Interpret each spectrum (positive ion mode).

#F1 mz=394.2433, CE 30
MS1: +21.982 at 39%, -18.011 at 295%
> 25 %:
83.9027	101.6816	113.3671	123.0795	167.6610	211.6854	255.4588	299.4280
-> Tentative composition C18H36NO8+. This ion alone may not settle the call. Much of the strong signal is not assigned to this ion. Eluted at 27.7 min.

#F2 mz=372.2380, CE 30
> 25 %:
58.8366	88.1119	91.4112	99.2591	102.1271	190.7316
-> Tentative composition C19H34NO6+. This ion alone may not settle the call. Much of the strong signal is not assigned to this ion. The spectrum may be mixed. Eluted at 27.7 min.

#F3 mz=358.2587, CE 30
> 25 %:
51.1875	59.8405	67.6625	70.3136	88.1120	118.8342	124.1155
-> Tentative composition C19H36NO5+. Much of the strong signal is not assigned to this ion. The spectrum may be mixed. Eluted at 27.7 min.

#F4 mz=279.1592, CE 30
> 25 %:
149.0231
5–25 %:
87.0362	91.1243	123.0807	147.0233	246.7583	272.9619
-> Tentative composition C16H23O4+. Likely class: Benzene and substituted derivatives. The spectrum may be mixed. Eluted at 27.7 min.
Peak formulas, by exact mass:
123.0807: C8H11O+
149.0231: C8H5O3+
Ranked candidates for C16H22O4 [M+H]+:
0.29 Dibutyl phthalate, CCCCOC(=O)c1ccccc1C(=O)OCCCC
0.71 none of these

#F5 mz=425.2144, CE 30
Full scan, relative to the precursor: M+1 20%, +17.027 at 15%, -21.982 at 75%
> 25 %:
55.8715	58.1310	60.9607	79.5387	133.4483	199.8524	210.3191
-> The ion is C20H34NaO8+. This ion alone may not settle the call. Much of the strong signal is not assigned to this ion. Eluted at 27.8 min.

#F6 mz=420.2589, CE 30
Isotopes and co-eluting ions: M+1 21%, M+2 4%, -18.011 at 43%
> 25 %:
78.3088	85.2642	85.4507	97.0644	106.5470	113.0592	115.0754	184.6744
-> The ion is C20H38NO8+. Much of the strong signal is not assigned to this ion. Eluted at 27.8 min.

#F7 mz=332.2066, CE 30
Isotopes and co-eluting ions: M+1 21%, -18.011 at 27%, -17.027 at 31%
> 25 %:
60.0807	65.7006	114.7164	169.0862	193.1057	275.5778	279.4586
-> The ion is C16H30NO6+. Eluted at 27.8 min.

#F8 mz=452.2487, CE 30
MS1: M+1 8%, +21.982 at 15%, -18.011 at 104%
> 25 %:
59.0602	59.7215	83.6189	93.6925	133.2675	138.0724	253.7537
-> Tentative composition C20H38NO10+. This ion alone may not settle the call. Much of the strong signal is not assigned to this ion. Eluted at 27.8 min.

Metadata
Species: Caenorhabditis elegans
Mass spectrometer: Thermo Orbitrap ID-X Tribrid
Medium: NGM plates with OP50, 51 mM NaCl
Time: day 1 adult
Method: positive mode lipidomics, C18
Material: whole worms (day 1 adults)
Genotype: osm-8(dr170) mutant
Sample: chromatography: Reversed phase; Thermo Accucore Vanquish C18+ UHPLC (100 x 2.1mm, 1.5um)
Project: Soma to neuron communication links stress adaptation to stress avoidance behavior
